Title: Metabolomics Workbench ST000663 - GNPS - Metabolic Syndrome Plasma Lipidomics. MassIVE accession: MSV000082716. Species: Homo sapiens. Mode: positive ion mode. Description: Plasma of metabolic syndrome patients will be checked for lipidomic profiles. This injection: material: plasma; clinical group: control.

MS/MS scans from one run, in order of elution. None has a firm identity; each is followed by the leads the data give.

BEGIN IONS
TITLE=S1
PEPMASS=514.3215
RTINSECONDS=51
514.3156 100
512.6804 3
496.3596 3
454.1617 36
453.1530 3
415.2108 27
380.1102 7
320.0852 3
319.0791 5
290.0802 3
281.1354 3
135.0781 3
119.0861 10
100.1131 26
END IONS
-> Low-mass fragments fit 119.0861 C9H11+, 100.1131 C6H14N+.

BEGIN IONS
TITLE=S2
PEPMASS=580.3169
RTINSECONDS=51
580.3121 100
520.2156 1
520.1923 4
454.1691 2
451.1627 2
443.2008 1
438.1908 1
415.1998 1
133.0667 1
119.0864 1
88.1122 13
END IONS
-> Low-mass fragments fit 119.0864 C9H11+, 88.1122 C5H14N+.

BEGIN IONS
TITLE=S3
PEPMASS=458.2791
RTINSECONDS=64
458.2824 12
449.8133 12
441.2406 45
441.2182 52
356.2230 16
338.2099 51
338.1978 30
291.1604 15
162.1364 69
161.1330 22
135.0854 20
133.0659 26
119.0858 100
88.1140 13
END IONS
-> Low-mass fragments fit 161.1330 C12H17+, 119.0858 C9H11+.
